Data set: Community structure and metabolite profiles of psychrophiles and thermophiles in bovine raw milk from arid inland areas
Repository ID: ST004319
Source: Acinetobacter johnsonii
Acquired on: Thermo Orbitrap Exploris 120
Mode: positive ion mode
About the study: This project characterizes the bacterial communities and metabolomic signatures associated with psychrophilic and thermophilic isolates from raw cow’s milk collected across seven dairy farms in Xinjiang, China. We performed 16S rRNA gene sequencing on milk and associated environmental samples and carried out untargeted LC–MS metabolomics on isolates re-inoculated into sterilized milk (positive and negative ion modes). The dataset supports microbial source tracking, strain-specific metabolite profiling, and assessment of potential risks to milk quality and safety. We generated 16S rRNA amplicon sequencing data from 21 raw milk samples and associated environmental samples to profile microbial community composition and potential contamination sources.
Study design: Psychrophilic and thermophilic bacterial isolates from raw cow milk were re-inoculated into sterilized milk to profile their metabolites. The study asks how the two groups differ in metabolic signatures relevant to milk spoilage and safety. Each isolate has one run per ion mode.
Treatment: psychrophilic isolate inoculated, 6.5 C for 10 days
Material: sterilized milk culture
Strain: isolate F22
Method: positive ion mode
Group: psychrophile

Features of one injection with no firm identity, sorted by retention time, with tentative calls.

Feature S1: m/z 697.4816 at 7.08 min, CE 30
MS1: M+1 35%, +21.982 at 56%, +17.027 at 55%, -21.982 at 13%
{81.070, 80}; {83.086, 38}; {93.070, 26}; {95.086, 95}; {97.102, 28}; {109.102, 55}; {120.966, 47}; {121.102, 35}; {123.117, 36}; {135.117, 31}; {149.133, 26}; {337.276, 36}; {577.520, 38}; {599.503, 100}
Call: Assigned ions: 95.086 C7H11+, 81.070 C6H9+. Composition C39H70O8P+; not identified further. Likely class: Glycerophospholipids. Confidence 0.96.

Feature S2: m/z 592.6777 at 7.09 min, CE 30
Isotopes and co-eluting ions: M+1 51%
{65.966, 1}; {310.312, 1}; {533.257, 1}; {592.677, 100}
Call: Likely siloxane background ion. A better scan would help confirm this. Confidence 0.93.

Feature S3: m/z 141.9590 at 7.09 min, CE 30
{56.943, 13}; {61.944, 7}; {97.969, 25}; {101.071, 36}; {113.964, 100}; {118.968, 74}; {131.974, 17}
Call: Likely inorganic or metal-containing ion. Confidence 0.80.

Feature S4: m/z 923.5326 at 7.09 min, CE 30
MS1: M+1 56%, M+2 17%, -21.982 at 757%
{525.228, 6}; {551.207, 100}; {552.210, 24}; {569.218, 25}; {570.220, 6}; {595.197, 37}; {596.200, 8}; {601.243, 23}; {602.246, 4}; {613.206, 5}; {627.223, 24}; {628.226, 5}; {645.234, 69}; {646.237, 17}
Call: Fragments: 645.234 C35H34N4NaO7+, 595.197 C34H28N4NaO5+. Ion formula probably C55H72N4NaO7+. Confidence 0.62.

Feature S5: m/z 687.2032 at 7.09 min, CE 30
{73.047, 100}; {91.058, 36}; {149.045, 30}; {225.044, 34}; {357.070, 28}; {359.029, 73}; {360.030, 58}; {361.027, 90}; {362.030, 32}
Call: Likely siloxane background ion. Confidence 0.95. The spectrum may be mixed.

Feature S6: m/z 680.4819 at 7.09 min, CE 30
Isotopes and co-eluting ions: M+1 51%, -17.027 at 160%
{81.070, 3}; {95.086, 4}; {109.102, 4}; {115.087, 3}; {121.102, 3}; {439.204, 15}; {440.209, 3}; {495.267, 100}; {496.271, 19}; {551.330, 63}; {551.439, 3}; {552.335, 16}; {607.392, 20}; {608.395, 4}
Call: Assigned ions: 551.330 C34H48O4P+, 495.267 C30H40O4P+. Tentatively Tris(2,4-di-tert-butylphenyl)phosphate, CC(C)(C)c1ccc(OP(=O)(Oc2ccc(C(C)(C)C)cc2C(C)(C)C)Oc2ccc(C(C)(C)C)cc2C(C)(C)C)c(C(C)(C)C)c1 or a related isomer (C42H63O4P, [M+NH4]+). Confidence 0.65.
Candidates for C42H63O4P [M+NH4]+, with the chance of each: Tris(2,4-di-tert-butylphenyl)phosphate, CC(C)(C)c1ccc(OP(=O)(Oc2ccc(C(C)(C)C)cc2C(C)(C)C)Oc2ccc(C(C)(C)C)cc2C(C)(C)C)c(C(C)(C)C)c1 43%; tris(3,5-ditert-butylphenyl) phosphate, CC(C)(C)c1cc(OP(=O)(Oc2cc(C(C)(C)C)cc(C(C)(C)C)c2)Oc2cc(C(C)(C)C)cc(C(C)(C)C)c2)cc(C(C)(C)C)c1 5%; none of these 52%

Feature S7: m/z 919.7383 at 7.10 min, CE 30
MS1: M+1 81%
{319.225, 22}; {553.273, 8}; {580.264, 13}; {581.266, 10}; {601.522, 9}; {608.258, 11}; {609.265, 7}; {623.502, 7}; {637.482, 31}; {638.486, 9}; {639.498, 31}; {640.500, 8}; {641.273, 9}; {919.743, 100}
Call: Assigned ions: 639.498 C39H68NaO5+, 637.482 C39H66NaO5+, 623.502 C39H68NaO4+, 601.522 C39H69O4+, 319.225 C18H32NaO3+. Ion formula probably C57H100NaO7+.

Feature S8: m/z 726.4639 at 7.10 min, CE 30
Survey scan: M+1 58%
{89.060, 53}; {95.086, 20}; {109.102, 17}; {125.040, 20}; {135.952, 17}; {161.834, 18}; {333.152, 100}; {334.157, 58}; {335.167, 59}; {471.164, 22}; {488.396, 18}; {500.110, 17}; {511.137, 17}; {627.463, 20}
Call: Low-mass fragments fit 109.102 C8H13+, 95.086 C7H11+, 89.060 C4H9O2+.

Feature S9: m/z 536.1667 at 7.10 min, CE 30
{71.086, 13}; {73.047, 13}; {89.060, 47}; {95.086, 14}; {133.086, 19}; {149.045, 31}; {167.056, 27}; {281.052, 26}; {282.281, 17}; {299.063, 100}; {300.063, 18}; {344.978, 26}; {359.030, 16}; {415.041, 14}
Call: Low-mass fragments fit 149.045 C5H9O5+, 133.086 C6H13O3+, 95.086 C7H11+, 89.060 C4H9O2+, 71.086 C5H11+. The spectrum may be mixed.

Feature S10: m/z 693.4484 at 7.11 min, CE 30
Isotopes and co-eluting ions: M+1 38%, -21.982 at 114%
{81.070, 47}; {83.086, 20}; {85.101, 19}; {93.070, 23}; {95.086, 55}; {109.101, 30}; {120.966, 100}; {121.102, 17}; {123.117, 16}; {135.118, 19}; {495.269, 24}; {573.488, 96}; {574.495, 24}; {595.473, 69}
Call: Peaks explained: 595.473 C37H64NaO4+, 573.488 C35H66NaO4+. Composition C37H67NaO8P+; not identified further. Likely class: Glycerophospholipids. Confidence 0.98.

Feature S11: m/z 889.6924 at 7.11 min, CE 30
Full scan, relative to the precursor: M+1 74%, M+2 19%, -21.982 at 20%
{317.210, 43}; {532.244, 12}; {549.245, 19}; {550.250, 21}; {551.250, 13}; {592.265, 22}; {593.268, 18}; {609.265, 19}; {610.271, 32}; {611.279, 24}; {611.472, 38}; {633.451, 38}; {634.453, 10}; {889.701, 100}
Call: No annotation.

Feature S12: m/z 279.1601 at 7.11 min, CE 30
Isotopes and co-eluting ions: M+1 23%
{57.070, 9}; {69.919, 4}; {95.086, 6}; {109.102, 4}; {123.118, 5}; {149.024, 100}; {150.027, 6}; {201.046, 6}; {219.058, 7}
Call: Likely Dibutyl phthalate, CCCCOC(=O)c1ccccc1C(=O)OCCCC or a close isomer (C16H22O4, [M+H]+). Likely class: Benzene and substituted derivatives. Confidence 0.81.
Candidates for C16H22O4 [M+H]+, with the chance of each: Dibutyl phthalate, CCCCOC(=O)c1ccccc1C(=O)OCCCC 81%; Diisobutyl phthalate, CC(C)COC(=O)c1ccccc1C(=O)OCC(C)C 6%; none of these 13%

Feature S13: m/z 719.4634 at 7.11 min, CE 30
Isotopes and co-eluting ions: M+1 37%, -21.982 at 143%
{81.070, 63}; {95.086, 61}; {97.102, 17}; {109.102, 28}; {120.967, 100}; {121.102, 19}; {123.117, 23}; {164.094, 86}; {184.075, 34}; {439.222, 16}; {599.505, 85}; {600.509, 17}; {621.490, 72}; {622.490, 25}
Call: Low-mass fragments fit 164.094 C7H10N5+, 123.117 C9H15+, 121.102 C9H13+, 109.102 C8H13+, 97.102 C7H13+, 95.086 C7H11+, 81.070 C6H9+.

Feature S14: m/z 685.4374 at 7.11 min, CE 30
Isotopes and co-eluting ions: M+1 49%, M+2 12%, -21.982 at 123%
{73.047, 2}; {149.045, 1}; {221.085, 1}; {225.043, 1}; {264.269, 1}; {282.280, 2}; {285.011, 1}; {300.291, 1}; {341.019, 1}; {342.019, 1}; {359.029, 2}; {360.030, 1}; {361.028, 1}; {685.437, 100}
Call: Likely siloxane background ion. Confidence 0.95.

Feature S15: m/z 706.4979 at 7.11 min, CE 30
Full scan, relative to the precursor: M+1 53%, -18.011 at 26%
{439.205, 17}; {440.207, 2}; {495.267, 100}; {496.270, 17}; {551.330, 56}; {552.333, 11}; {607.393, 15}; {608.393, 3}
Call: Ranked ion formulas (unconfirmed): C44H69NO4P+ (73% of fragment height).

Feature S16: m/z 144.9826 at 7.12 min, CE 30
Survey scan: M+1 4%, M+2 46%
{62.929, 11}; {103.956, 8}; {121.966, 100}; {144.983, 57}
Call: Likely inorganic or metal-containing ion. Confidence 0.80.

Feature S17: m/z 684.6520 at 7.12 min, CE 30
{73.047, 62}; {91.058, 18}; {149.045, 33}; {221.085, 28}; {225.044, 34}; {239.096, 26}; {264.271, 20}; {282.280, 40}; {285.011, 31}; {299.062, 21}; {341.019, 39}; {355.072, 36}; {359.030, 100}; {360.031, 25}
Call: Peaks explained: 282.280 C18H36NO+, 149.045 C5H9O5+. Ion formula probably C42H86NO5+. Some main peaks are unassigned, so the spectrum may be mixed. The spectrum may be mixed.

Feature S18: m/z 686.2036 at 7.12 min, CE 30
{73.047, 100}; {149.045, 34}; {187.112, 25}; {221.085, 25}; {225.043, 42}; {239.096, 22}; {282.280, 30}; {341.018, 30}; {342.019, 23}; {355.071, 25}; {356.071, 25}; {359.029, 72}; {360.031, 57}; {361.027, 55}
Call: Likely siloxane background ion. Confidence 0.95. The spectrum may be mixed.

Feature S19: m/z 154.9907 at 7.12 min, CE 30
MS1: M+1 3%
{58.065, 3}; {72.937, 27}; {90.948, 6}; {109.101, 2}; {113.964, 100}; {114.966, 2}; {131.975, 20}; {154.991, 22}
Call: Likely inorganic or metal-containing ion. Confidence 0.80.

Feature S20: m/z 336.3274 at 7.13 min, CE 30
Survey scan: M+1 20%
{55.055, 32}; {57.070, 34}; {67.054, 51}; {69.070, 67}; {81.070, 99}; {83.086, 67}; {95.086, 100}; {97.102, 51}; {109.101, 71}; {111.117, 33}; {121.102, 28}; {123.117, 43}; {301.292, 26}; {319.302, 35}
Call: Precursor loses NH3 to 319.302. Fragment formulas: 109.101 C8H13+, 95.086 C7H11+, 81.070 C6H9+, 69.070 C5H9+. Tentatively the lipid FA 22:2 amide (C22H41NO, [M+H]+). Confidence 0.61.

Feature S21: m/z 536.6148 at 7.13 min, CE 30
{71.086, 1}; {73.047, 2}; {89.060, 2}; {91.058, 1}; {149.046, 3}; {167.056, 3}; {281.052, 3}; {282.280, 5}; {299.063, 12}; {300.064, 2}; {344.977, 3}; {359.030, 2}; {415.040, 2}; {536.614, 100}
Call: Low-mass fragments fit 89.060 C4H9O2+, 71.086 C5H11+. The spectrum may be mixed.

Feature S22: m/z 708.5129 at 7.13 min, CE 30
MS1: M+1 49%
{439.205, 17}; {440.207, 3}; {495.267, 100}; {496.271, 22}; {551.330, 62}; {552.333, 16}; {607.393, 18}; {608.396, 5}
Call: Ranked ion formulas (unconfirmed): C44H71NO4P+ (68% of fragment height).

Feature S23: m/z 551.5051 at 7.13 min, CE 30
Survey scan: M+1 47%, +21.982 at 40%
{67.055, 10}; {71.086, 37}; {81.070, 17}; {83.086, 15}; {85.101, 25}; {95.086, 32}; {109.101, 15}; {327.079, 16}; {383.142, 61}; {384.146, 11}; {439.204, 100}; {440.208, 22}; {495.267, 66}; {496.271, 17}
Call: Peaks explained: 95.086 C7H11+, 71.086 C5H11+. Composition C35H67O4+; not identified further. Some main peaks are unassigned, so the spectrum may be mixed.

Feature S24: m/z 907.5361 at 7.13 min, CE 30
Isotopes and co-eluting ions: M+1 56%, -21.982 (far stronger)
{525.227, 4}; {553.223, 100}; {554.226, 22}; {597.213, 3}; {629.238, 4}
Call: Assigned ions: 629.238 C35H34N4NaO6+, 553.223 C33H30N4NaO3+. Ion formula probably C55H72N4NaO6+. Confidence 0.51.
Candidates for C55H72N4O6 [M+Na]+, with the chance of each: Pheophytin-b, C=Cc1c(C)c2cc3nc(c4c5[nH]c(cc6nc(cc1[nH]2)C(C=O)=C6CC)c(C)c5C(=O)C4C(=O)OC)C(CCC(=O)OCC=C(C)CCCC(C)CCCC(C)CCCC(C)C)C3C 13%; none of these 87%

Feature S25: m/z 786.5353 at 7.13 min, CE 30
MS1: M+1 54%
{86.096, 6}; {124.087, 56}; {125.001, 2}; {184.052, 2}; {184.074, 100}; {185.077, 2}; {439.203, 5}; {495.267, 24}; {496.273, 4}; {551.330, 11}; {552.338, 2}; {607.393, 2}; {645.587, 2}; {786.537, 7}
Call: Low-mass fragments fit 124.087 C6H10N3+, 86.096 C5H12N+.

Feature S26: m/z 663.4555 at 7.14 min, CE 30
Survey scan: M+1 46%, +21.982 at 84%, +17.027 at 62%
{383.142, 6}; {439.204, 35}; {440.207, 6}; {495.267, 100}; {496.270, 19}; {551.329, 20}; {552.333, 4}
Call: Fragments: 495.267 C30H40O4P+, 439.204 C26H32O4P+. Likely Tris(2,4-di-tert-butylphenyl)phosphate, CC(C)(C)c1ccc(OP(=O)(Oc2ccc(C(C)(C)C)cc2C(C)(C)C)Oc2ccc(C(C)(C)C)cc2C(C)(C)C)c(C(C)(C)C)c1 (C42H63O4P, [M+H]+). Likely class: Organic phosphoric acids and derivatives. Confidence 0.83.
Candidates for C42H63O4P [M+H]+, with the chance of each: Tris(2,4-di-tert-butylphenyl)phosphate, CC(C)(C)c1ccc(OP(=O)(Oc2ccc(C(C)(C)C)cc2C(C)(C)C)Oc2ccc(C(C)(C)C)cc2C(C)(C)C)c(C(C)(C)C)c1 83%; none of these 17%

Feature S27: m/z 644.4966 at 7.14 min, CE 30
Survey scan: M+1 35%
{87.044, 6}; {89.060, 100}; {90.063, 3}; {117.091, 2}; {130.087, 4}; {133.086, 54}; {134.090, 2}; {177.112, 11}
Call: Assigned ions: 177.112 C8H17O4+, 133.086 C6H13O3+, 89.060 C4H9O2+. Likely formula C32H66O11 ([M+NH4]+, ion C32H70NO11+). Confidence 0.88.
Candidates for C32H66O11 [M+NH4]+, with the chance of each: CCCCCCCCCCCCOCCOCCOCCOCCOCCOCCOCCOCCOCCOCCO 37%; CC(C)CC(C)CC(CC(C)C)OCCOCCOCCOCCOCCOCCOCCOCCOCCOCCO 6%; CCCCCCCCCCC(C)OCCOCCOCCOCCOCCOCCOCCOCCOCCOCCO (in silico) 4%; none of these 53%

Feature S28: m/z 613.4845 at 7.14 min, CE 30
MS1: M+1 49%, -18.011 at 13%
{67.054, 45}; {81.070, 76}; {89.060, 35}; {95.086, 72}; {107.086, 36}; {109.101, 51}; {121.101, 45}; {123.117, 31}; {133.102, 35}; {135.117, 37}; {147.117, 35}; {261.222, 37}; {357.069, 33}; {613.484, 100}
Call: Main product ions: 109.101 C8H13+, 95.086 C7H11+, 81.070 C6H9+. Ion formula probably C39H65O5+.

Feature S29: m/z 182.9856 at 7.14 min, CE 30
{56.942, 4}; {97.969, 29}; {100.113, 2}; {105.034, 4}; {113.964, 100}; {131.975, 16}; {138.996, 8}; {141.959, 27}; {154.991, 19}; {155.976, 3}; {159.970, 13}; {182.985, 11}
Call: Likely inorganic or metal-containing ion. Confidence 0.80.
